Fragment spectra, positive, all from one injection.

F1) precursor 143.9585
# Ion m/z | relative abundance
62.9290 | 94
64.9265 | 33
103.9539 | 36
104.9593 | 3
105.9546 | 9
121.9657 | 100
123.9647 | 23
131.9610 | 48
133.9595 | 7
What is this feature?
Reads as inorganic or metal-containing ion. Elutes at 10.6 min.

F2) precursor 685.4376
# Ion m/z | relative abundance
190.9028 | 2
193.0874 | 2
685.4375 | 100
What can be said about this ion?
Reads as siloxane background ion. This scan alone may not settle the call. Elutes at 11.2 min.

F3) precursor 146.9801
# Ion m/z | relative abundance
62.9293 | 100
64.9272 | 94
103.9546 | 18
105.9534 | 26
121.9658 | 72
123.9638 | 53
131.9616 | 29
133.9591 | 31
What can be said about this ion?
Reads as inorganic or metal-containing ion. Elutes at 9.7 min.

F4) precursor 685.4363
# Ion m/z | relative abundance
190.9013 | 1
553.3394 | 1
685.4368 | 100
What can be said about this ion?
Reads as siloxane background ion. This scan alone may not settle the call. Elutes at 11.2 min.

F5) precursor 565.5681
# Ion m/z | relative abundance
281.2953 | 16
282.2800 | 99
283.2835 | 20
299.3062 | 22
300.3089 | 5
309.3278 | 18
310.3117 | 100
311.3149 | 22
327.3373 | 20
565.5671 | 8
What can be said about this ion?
Tentative composition C36H73N2O2+. The call may need more than this one scan. Elutes at 9.8 min.

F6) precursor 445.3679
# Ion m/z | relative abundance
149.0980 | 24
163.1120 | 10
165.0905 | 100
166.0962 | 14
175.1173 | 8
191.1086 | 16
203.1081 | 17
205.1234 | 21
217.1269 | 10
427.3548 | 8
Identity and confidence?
The ion is C29H49O3+. Class: Prenol lipids. This scan alone may not settle the call. Elutes at 8.2 min.
Ranked candidates for C29H48O3 [M+H]+: Cc1c(C)c2c(c(C)c1O)CC(=O)C(C)(CCCC(C)CCCC(C)CCCC(C)C)O2, p=8%; Cc1c(C)c2c(c(C)c1O)CCC(C)(CCCC(C)CCCC(C)CCCC1(C)CO1)O2 (in silico), p=6%; Cc1c(C)c2c(c(C)c1O)CCC(C)(CCCC(C)CCCC(C)CCC1OC1(C)C)O2 (in silico), p=3%; not listed, p=83%
Peak assignments: 427.3548: C29H47O2+; 165.0905: C10H13O2+; 163.1120: C11H15O+

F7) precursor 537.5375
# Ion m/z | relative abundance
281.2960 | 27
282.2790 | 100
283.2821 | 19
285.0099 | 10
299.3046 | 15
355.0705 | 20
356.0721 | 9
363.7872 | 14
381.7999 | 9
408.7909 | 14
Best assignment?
Tentative composition C34H69N2O2+. This scan alone may not settle the call. Elutes at 10.1 min.
Ranked candidates for C34H68N2O2 [M+H]+: N-[2-(hexadecanoylamino)ethyl]hexadecanamide, CCCCCCCCCCCCCCCC(=O)NCCNC(=O)CCCCCCCCCCCCCCC, p=35%; 2-hexyl-N-[2-(2-hexyldecanoylamino)ethyl]decanamide, CCCCCCCCC(CCCCCC)C(=O)NCCNC(=O)C(CCCCCC)CCCCCCCC, p=4%; not listed, p=61%
Peak assignments: 299.3046: C18H39N2O+; 282.2790: C18H36NO+

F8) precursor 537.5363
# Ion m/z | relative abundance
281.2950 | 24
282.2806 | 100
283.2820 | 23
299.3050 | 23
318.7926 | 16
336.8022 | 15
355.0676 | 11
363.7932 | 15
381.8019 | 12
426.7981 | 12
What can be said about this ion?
The ion is C34H69N2O2+. Elutes at 10.6 min.

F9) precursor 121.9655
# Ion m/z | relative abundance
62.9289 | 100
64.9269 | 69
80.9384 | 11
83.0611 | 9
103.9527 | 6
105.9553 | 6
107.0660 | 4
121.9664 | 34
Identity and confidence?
Reads as inorganic or metal-containing ion. Elutes at 12.1 min.

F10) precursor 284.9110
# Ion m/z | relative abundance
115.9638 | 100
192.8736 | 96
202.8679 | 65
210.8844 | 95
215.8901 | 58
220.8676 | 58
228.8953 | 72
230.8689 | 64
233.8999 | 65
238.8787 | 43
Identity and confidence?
Reads as inorganic or metal-containing ion. Elutes at 10.9 min.

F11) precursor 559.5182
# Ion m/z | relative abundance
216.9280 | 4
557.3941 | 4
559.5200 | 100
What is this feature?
Reads as inorganic or metal-containing ion. This scan alone may not settle the call. Elutes at 12.0 min.

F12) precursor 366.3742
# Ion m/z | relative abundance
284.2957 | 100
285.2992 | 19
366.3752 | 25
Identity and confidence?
The ion is C24H48NO+. This scan alone may not settle the call. Elutes at 9.6 min.

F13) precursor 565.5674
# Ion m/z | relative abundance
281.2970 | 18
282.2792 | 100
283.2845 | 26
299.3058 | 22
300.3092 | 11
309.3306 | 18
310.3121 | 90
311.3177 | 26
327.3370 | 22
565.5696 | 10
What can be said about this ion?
Tentative composition C36H73N2O2+. The call may need more than this one scan. Elutes at 10.3 min.

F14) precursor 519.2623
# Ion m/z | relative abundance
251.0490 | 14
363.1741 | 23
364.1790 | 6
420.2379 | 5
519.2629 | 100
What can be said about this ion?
Tentative composition C32H36N2NaO3+. Another ion of the same compound would help confirm this. Elutes at 8.2 min.
Peak assignments: 519.2629: C32H36N2NaO3+ (precursor); 363.1741: C27H23O+

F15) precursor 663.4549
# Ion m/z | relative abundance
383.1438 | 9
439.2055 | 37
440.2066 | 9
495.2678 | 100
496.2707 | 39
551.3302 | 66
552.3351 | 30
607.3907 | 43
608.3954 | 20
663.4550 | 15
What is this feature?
The ion is C42H64O4P+. Elutes at 11.2 min.

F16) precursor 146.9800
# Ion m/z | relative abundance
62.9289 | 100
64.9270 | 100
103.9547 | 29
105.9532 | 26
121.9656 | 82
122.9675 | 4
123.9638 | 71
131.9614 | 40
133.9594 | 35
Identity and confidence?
Reads as inorganic or metal-containing ion. Elutes at 12.1 min.

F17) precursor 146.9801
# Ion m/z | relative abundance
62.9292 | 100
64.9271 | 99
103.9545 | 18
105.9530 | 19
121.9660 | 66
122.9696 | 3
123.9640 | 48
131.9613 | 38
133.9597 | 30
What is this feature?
Reads as inorganic or metal-containing ion. Elutes at 11.2 min.

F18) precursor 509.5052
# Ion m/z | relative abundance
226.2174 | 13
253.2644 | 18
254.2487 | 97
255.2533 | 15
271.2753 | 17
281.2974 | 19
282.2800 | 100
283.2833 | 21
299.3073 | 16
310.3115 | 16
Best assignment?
Tentative composition C32H65N2O2+. This scan alone may not settle the call. Elutes at 10.6 min.

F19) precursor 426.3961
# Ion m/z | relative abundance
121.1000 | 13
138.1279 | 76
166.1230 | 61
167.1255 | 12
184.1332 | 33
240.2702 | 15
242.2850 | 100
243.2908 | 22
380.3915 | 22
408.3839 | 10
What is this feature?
Neutral losses: H2O to 408.3839. Low-mass fragments fit 166.1230 C10H16NO+, 138.1279 C9H16N+. No formula scored well. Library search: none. Elutes at 8.7 min.

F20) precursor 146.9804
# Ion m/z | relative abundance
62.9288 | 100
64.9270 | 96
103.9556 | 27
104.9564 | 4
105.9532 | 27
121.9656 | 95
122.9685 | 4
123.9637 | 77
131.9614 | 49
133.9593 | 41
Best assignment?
Reads as inorganic or metal-containing ion. Elutes at 9.2 min.

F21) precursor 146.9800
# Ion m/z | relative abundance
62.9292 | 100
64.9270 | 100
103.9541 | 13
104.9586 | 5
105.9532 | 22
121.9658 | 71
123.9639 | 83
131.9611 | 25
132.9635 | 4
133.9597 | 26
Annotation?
Reads as inorganic or metal-containing ion. Elutes at 10.7 min.

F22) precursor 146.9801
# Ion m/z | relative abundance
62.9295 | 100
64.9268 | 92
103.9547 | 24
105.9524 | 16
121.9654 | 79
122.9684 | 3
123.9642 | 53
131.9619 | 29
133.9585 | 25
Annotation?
Reads as inorganic or metal-containing ion. Elutes at 10.2 min.

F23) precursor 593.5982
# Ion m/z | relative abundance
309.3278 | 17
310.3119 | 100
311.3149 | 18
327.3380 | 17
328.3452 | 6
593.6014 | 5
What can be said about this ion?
Tentative composition C38H77N2O2+. The call may need more than this one scan. Elutes at 11.8 min.

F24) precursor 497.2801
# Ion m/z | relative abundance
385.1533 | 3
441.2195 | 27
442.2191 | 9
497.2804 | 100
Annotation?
The ion is C28H43NaO4P+. Another ion of the same compound would help confirm this. Elutes at 8.2 min.

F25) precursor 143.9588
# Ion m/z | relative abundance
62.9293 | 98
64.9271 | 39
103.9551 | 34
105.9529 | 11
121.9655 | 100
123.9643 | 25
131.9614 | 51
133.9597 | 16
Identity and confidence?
Reads as inorganic or metal-containing ion. Elutes at 11.6 min.

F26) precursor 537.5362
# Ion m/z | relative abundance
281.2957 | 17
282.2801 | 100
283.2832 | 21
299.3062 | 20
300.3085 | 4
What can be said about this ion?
Tentative composition C34H69N2O2+. This scan alone may not settle the call. Elutes at 11.4 min.

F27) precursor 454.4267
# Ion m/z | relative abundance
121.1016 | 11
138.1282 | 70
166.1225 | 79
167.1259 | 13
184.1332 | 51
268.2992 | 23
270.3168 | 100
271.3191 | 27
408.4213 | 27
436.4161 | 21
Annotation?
The ion is C28H56NO3+. Class: Fatty Acyls. Elutes at 9.2 min.
Peak assignments: 268.2992: C18H38N+; 184.1332: C10H18NO2+; 166.1225: C10H16NO+; 138.1282: C9H16N+; 121.1016: C9H13+

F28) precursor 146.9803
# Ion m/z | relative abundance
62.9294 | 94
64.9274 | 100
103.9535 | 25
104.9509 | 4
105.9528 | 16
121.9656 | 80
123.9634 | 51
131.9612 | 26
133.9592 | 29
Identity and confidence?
Reads as inorganic or metal-containing ion. Elutes at 8.6 min.

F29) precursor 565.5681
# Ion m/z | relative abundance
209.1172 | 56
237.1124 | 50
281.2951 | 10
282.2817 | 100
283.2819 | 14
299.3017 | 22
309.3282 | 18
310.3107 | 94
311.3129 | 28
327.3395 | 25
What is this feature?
The ion is C36H73N2O2+. This scan alone may not settle the call. Elutes at 10.9 min.

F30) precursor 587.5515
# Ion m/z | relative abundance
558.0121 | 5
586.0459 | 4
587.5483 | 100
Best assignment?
Tentative composition C36H72N2NaO2+. Another ion of the same compound would help confirm this. Elutes at 9.7 min.

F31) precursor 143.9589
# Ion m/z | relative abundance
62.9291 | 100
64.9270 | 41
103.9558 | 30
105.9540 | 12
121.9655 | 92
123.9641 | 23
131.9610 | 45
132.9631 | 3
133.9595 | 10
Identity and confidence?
Reads as inorganic or metal-containing ion. Elutes at 9.6 min.

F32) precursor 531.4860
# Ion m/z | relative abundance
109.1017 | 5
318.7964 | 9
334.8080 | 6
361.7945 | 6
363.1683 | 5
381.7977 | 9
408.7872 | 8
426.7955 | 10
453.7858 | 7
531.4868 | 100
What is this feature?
The ion is C32H64N2NaO2+. Another ion of the same compound would help confirm this. Elutes at 10.6 min.

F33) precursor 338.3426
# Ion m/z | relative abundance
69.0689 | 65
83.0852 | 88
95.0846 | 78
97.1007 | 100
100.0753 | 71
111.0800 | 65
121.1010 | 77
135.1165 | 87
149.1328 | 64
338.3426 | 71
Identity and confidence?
Likely formula C22H43NO ([M+H]+, ion C22H44NO+). Class: Fatty Acyls. Elutes at 9.2 min.
Peak assignments: 338.3426: C22H44NO+ (precursor); 149.1328: C11H17+; 135.1165: C10H15+; 121.1010: C9H13+; 111.0800: C7H11O+; 100.0753: C5H10NO+; 97.1007: C7H13+; 95.0846: C7H11+; 83.0852: C6H11+; 69.0689: C5H9+

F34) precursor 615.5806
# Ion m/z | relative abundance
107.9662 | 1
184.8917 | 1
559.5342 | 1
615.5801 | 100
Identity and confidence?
Reads as inorganic or metal-containing ion. This scan alone may not settle the call. Elutes at 11.8 min.

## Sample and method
Species: Acinonyx jubatus
Mass spectrometer: maXis
Study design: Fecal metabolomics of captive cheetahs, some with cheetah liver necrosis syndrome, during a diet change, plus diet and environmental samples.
Material: feces
Health: healthy
Data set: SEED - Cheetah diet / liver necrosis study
Tags: cheetah, liver, diet, food, fecal
